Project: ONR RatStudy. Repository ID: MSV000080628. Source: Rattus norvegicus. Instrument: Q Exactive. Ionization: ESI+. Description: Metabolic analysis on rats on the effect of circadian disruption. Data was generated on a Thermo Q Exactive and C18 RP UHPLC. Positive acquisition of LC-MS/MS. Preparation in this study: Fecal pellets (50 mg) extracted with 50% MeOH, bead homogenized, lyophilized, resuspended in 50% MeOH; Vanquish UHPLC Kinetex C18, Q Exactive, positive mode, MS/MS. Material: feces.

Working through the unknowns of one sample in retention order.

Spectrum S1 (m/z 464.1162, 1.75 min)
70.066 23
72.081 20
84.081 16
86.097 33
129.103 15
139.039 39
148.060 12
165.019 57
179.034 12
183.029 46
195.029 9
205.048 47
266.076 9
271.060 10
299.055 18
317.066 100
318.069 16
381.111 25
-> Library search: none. Tentative formulas, best first: C17H26N3O8S2+, score 0.09. Low-mass fragments fit 129.103 C6H13N2O+, 86.097 C5H12N+, 84.081 C5H10N+, 72.081 C4H10N+, 70.066 C4H8N+. Often a marker: 86.097 (leucine or isoleucine immonium), 84.081 (lysine or pipecolate immonium), 70.066 (proline immonium); isomers are possible.

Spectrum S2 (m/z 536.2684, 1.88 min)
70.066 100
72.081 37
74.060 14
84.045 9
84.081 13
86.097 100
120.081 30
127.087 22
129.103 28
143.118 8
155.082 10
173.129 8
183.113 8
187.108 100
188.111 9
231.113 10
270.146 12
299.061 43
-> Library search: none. No confident formula. Low-mass fragments fit 120.081 C8H10N+, 86.097 C5H12N+, 84.081 C5H10N+, 84.045 C4H6NO+, 74.060 C3H8NO+, 72.081 C4H10N+, 70.066 C4H8N+. Often a marker: 120.081 (phenylalanine immonium), 86.097 (leucine or isoleucine immonium), 70.066 (proline immonium); isomers are possible.

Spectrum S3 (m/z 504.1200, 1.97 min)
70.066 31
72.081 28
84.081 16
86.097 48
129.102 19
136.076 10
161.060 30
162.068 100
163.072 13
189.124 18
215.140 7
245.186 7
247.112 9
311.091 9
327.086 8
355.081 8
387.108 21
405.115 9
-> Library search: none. No confident formula. Low-mass fragments fit 86.097 C5H12N+, 84.081 C5H10N+, 72.081 C4H10N+, 70.066 C4H8N+. Often a marker: 86.097 (leucine or isoleucine immonium), 84.081 (lysine or pipecolate immonium), 70.066 (proline immonium); isomers are possible.

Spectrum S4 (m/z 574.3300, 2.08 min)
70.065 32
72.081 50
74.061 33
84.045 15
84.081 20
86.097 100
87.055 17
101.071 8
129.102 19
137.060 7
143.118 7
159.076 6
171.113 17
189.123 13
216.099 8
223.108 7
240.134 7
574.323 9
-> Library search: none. No confident formula. Low-mass fragments fit 159.076 C6H11N2O3+, 101.071 C4H9N2O+, 87.055 C3H7N2O+, 86.097 C5H12N+, 84.081 C5H10N+, 84.045 C4H6NO+, 74.061 C3H8NO+, 72.081 C4H10N+, 70.065 C4H8N+. Often a marker: 86.097 (leucine or isoleucine immonium), 84.081 (lysine or pipecolate immonium), 70.065 (proline immonium); isomers are possible.

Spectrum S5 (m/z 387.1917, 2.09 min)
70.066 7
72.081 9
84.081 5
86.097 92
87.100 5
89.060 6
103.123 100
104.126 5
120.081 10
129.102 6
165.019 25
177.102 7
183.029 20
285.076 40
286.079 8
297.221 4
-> Tentative composition C21H27N2O5+.
Peaks: 285.076 C16H13O5+; 183.029 C8H7O5+; 177.102 C10H13N2O+; 165.019 C8H5O4+; 129.102 C6H13N2O+; 120.081 C8H10N+; 103.123 C5H15N2+; 86.097 C5H12N+; 84.081 C5H10N+; 72.081 C4H10N+; 70.066 C4H8N+

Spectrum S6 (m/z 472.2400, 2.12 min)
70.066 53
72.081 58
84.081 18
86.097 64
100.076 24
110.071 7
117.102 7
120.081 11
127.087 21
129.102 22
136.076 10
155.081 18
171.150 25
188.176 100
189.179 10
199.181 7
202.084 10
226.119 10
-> Tentative composition C20H34N5O8+. The call may need more than this one scan.
Peaks: 226.119 C10H16N3O3+; 199.181 C11H23N2O+; 188.176 C9H22N3O+; 171.150 C9H19N2O+; 155.081 C7H11N2O2+; 136.076 C8H10NO+; 129.102 C6H13N2O+; 127.087 C6H11N2O+; 120.081 C8H10N+; 117.102 C5H13N2O+; 110.071 C5H8N3+; 100.076 C5H10NO+; 86.097 C5H12N+; 84.081 C5H10N+; 72.081 C4H10N+; 70.066 C4H8N+

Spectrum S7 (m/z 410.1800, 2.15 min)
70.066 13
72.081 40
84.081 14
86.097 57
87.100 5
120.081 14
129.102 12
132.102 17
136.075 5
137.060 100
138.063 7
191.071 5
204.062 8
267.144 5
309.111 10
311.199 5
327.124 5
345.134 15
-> Tentative composition C20H28NO8+. A better scan would help confirm this.
Peaks: 345.134 C19H21O6+ loss of CH7NO2; 327.124 C19H19O5+ loss of CH9NO3; 309.111 C19H17O4+; 267.144 C11H23O7+; 191.071 C11H11O3+; 137.060 C8H9O2+

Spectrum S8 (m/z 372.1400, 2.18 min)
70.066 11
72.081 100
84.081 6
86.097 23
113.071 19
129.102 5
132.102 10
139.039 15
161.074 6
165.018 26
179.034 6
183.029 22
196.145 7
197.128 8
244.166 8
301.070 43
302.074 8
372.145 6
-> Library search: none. Tentative formulas, best first: C15H22N3O8+, score 0.23. Low-mass fragments fit 113.071 C5H9N2O+, 86.097 C5H12N+, 84.081 C5H10N+, 72.081 C4H10N+, 70.066 C4H8N+. Often a marker: 86.097 (leucine or isoleucine immonium); isomers are possible.

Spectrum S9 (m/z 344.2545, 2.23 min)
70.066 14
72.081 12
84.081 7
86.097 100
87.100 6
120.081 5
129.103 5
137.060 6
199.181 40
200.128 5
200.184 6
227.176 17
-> Tentatively Leu-Ile-Val, CCC(C)C(NC(=O)C(N)CC(C)C)C(=O)NC(C(=O)O)C(C)C or a related isomer (C17H33N3O4, [M+H]+).
Peaks: 227.176 C12H23N2O2+; 200.128 C10H18NO3+; 199.181 C11H23N2O+; 137.060 C8H9O2+; 129.103 C6H13N2O+; 120.081 C8H10N+; 86.097 C5H12N+; 84.081 C5H10N+; 72.081 C4H10N+; 70.066 C4H8N+
Ranked candidates for C17H33N3O4 [M+H]+: Ile-Ile-Val, CCC(C)C(N)C(=O)NC(C(=O)NC(C(=O)O)C(C)C)C(C)CC (0.18); Leu-Ile-Val, CCC(C)C(NC(=O)C(N)CC(C)C)C(=O)NC(C(=O)O)C(C)C (0.07); Ile-Leu-Val, CCC(C)C(N)C(=O)NC(CC(C)C)C(=O)NC(C(=O)O)C(C)C (0.07); Leu-Leu-Val, CC(C)CC(N)C(=O)NC(CC(C)C)C(=O)NC(C(=O)O)C(C)C (0.05); something else (0.63)

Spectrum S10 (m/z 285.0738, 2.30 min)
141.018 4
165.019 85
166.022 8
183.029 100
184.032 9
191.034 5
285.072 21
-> C16H13O5+; most likely C16H12O5 as [M+H]+. No structure assigned.
Peaks: 191.034 C10H7O4+ loss of C6H6O; 183.029 C8H7O5+; 165.019 C8H5O4+; 141.018 C6H5O4+

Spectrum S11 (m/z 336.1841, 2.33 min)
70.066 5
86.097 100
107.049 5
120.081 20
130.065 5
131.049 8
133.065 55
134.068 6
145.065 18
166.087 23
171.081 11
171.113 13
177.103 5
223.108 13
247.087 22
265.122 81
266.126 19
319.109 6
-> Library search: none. Tentative formulas, best first: C18H27ClN3O+, score 0.15. Low-mass fragments fit 120.081 C8H10N+, 86.097 C5H12N+. Often a marker: 120.081 (phenylalanine immonium), 86.097 (leucine or isoleucine immonium); isomers are possible.

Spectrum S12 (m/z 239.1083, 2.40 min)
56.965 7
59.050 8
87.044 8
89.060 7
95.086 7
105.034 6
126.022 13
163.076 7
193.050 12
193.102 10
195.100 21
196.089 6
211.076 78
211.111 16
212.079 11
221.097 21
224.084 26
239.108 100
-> Ion formula C16H15O2+; adduct and structure open. A better scan would help confirm this.
Peaks: 239.108 precursor; 224.084 C15H12O2+•; 221.097 C16H13O+ loss of H2O; 211.111 C15H15O+ loss of CO; 211.076 C14H11O2+ loss of C2H4; 193.102 C15H13+ loss of CH2O2; 163.076 C10H11O2+ loss of C6H4; 105.034 C7H5O+; 87.044 C4H7O2+; 59.050 C3H7O+

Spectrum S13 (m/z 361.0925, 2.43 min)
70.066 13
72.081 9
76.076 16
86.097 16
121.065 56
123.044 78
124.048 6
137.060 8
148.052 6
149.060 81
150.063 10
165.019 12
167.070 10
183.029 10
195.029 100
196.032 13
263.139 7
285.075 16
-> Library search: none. No confident formula. Low-mass fragments fit 86.097 C5H12N+, 76.076 C3H10NO+, 72.081 C4H10N+, 70.066 C4H8N+. Often a marker: 86.097 (leucine or isoleucine immonium); isomers are possible.

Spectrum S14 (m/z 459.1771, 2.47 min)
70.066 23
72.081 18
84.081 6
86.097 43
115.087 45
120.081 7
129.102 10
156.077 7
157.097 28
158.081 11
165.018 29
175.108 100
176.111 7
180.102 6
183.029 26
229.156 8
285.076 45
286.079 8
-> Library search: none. Tentative formulas, best first: C19H28N6NaO4S+, score 0.28; C23H27N2O8+, score 0.23. Low-mass fragments fit 120.081 C8H10N+, 115.087 C5H11N2O+, 86.097 C5H12N+, 84.081 C5H10N+, 72.081 C4H10N+, 70.066 C4H8N+. Often a marker: 86.097 (leucine or isoleucine immonium), 70.066 (proline immonium); isomers are possible.

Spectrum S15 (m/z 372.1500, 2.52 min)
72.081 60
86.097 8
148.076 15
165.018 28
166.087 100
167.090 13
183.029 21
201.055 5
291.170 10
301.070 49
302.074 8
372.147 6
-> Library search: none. No confident formula. Low-mass fragments fit 86.097 C5H12N+, 72.081 C4H10N+.
